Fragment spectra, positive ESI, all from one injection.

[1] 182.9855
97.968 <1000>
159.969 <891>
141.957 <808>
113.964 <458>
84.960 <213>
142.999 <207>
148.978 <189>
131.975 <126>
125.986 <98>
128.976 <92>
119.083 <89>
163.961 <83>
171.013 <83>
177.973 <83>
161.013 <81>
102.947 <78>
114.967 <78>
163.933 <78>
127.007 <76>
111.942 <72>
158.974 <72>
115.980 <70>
Likely inorganic or metal-containing ion. Estimated probability 0.80. RT 92 s.

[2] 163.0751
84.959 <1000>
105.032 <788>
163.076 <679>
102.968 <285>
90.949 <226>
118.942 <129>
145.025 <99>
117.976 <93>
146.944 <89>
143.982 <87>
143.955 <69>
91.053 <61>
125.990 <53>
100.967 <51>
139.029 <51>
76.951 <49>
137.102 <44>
Tentative composition C10H11O2+. A better scan would help confirm this. RT 95 s.

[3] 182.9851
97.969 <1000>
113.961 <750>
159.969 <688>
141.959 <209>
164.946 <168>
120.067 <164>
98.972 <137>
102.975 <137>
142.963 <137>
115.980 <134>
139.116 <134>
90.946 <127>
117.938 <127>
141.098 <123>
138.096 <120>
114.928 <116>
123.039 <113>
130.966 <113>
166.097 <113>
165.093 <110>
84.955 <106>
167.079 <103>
Likely inorganic or metal-containing ion. A better scan would help confirm this. Estimated probability 0.78. RT 95 s.

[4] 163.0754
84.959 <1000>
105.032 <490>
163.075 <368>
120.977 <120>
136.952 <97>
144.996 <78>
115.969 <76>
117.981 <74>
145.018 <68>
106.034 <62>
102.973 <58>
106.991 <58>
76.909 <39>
Tentative composition C10H11O2+. A better scan would help confirm this. Much of the strong signal is not assigned to this ion. RT 96 s.

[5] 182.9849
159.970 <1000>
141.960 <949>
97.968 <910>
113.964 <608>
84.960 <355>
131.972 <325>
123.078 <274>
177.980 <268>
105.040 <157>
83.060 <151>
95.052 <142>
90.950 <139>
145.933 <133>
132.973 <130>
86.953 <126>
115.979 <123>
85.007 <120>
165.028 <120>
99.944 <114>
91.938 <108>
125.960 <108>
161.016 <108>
Likely inorganic or metal-containing ion. A better scan would help confirm this. Estimated probability 0.78. RT 96 s.

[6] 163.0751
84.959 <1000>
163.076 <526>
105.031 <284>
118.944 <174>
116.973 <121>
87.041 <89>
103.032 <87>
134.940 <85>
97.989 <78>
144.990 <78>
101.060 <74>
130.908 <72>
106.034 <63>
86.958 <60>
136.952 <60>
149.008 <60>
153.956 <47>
Tentative composition C10H11O2+. Much of the strong signal is not assigned to this ion. RT 97 s.

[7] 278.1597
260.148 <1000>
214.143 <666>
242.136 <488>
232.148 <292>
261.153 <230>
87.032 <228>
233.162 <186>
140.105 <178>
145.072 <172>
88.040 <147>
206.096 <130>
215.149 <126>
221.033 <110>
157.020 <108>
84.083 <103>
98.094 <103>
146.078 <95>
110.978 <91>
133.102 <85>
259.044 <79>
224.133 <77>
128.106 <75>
Tentative composition C12H24NO6+. A better scan would help confirm this. Estimated probability 0.81. RT 98 s.
Peaks:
88.040: C3H6NO2+
214.143: C11H20NO3+ loss of CH2O2 + H2O
260.148: C12H22NO5+ loss of H2O

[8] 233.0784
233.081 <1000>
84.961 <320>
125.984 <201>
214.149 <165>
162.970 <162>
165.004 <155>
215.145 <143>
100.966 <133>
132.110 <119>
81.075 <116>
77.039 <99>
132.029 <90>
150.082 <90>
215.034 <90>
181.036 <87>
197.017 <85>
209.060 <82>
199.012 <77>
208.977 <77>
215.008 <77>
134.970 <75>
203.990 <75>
By mass alone: 77.039 C6H5+. RT 98 s.

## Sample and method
Organism or sample type: Homo sapiens
Instrument: maXis
Study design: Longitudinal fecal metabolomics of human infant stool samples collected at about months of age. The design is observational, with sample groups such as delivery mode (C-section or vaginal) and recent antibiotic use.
Treatment: antibiotic use within <1 week
Clinical group: vaginal birth
Extract: 90% EtOH
Material: stool
Project: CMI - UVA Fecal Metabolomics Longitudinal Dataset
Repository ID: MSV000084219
